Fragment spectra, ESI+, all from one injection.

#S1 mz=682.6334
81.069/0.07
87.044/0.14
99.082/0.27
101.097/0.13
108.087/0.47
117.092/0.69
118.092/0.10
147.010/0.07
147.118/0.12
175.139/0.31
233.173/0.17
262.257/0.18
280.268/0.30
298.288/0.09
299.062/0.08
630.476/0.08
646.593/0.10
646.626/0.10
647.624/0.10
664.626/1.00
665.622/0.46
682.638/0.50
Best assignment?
Likely formula C42H83NO5 ([M+H]+, ion C42H84NO5+). This scan alone may not settle the call. tR 9.4 min.
Peak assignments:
81.069: C6H9+
87.044: C4H7O2+
99.082: C6H11O+
101.097: C6H13O+
117.092: C6H13O2+
147.118: C11H15+
664.626: C42H82NO4+
682.638: C42H84NO5+ precursor

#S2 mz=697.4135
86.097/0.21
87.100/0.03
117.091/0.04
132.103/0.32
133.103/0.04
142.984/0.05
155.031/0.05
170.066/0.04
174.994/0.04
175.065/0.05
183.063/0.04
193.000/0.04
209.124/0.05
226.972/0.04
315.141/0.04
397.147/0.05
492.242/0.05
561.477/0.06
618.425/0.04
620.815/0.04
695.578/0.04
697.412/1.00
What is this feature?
Fragments with one fitting formula: 117.091 C6H13O2+, 86.097 C5H12N+. No formula scored well. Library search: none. tR 9.9 min.

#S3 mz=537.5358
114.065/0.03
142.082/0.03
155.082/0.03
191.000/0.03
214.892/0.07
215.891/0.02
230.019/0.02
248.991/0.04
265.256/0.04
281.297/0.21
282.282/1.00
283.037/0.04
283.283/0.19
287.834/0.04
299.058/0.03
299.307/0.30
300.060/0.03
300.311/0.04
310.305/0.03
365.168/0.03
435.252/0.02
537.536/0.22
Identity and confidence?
Tentative composition C34H69N2O2+. This scan alone may not settle the call. Some main peaks are unassigned, so the spectrum may be mixed. tR 9.7 min.

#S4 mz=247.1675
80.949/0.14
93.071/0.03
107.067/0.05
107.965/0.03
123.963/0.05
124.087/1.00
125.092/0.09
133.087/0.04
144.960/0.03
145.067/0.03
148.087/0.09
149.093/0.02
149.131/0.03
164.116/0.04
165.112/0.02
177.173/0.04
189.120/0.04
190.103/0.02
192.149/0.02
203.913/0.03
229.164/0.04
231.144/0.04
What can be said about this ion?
Tentative composition C12H19N6+. This scan alone may not settle the call. tR 10.0 min.
Peak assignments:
124.087: C6H10N3+
148.087: C8H10N3+

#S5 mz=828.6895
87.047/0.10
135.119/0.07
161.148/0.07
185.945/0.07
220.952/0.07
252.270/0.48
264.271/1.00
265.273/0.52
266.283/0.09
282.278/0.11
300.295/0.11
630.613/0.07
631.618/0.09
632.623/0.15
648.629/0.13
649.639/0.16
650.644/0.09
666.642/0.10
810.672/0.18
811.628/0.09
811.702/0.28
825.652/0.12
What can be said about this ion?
Likely formula C48H93NO9 ([M+H]+, ion C48H94NO9+). This scan alone may not settle the call. tR 8.9 min.
Peak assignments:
252.270: C17H34N+
264.271: C18H34N+
282.278: C18H36NO+
631.618: C46H79+
648.629: C42H82NO3+
650.644: C42H84NO3+
666.642: C42H84NO4+

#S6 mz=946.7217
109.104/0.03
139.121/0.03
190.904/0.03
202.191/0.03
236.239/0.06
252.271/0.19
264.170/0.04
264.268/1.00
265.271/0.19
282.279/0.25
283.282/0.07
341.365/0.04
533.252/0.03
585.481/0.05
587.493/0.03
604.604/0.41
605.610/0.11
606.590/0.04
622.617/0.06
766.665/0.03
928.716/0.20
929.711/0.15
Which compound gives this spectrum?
Likely formula C52H99NO13 ([M+H]+, ion C52H100NO13+). Likely class: Sphingolipids. tR 8.7 min.
Peak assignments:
236.239: C16H30N+
264.268: C18H34N+
282.279: C18H36NO+
604.604: C40H78NO2+
622.617: C40H80NO3+
928.716: C52H98NO12+

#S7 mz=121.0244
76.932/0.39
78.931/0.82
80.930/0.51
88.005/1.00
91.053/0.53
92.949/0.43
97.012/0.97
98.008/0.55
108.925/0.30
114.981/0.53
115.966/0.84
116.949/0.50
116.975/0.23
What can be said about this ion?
Reads as inorganic or metal-containing ion. tR 8.1 min.

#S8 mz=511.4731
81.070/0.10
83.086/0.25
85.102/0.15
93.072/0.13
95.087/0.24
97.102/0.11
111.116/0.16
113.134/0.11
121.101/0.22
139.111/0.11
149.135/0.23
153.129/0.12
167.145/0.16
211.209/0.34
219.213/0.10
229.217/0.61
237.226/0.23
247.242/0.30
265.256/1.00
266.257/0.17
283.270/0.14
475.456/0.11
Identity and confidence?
Tentative composition C32H63O4+. This scan alone may not settle the call. tR 8.4 min.

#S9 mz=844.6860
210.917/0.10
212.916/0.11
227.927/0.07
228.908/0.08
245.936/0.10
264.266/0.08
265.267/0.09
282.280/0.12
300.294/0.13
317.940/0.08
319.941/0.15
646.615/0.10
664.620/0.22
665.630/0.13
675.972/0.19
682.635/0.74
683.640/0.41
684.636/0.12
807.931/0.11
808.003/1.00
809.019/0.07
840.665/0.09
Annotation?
Tentative composition C48H94NO10+. This scan alone may not settle the call. tR 8.1 min.

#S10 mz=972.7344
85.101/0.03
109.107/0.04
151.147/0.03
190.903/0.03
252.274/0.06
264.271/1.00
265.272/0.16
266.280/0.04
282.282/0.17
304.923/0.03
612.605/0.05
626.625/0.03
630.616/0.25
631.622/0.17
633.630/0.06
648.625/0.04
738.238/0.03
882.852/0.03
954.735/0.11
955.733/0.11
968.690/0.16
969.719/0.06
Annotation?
Tentatively the lipid Hex2Cer 42:2;O2 (C54H101NO13, [M+H]+). This spectrum alone may not be enough to confirm it. tR 8.7 min.
Peak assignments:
264.271: C18H34N+
955.733: C54H101NO12+•

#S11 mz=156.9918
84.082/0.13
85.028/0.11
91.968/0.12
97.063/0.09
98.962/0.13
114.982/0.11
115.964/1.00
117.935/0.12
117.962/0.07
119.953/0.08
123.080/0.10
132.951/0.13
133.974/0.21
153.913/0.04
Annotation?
Reads as inorganic or metal-containing ion. tR 7.6 min.

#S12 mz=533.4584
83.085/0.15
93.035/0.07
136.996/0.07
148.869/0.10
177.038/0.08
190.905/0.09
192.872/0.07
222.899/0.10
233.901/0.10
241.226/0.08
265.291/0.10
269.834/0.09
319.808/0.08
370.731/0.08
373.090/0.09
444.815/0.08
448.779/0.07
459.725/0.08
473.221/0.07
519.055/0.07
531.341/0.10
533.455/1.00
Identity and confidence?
Tentative composition C34H61O4+. tR 8.3 min.

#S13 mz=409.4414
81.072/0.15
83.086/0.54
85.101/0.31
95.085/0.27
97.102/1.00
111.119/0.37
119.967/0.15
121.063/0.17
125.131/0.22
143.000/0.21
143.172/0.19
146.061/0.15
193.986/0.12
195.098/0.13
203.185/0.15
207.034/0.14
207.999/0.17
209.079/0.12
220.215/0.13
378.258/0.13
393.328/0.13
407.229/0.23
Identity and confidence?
Fragments with one fitting formula: 95.085 C7H11+, 85.101 C6H13+, 83.086 C6H11+. No formula scored well. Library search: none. tR 9.1 min.

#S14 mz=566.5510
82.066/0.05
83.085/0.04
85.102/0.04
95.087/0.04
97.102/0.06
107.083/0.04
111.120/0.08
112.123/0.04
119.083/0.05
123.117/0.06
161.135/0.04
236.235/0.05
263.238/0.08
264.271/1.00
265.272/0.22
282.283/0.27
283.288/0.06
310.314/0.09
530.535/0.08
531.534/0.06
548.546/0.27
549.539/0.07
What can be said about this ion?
Ion formula C36H72NO3+; adduct and structure open. This scan alone may not settle the call. tR 9.1 min.

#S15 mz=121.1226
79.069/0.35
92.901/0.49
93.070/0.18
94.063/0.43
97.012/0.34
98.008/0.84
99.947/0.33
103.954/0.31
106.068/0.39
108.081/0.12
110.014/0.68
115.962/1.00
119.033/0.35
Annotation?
No formula scored well. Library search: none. tR 8.4 min.

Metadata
MS platform: maXis
Study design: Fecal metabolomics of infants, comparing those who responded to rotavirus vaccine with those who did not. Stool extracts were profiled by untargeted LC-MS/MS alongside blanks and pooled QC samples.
Run type: blank
Study: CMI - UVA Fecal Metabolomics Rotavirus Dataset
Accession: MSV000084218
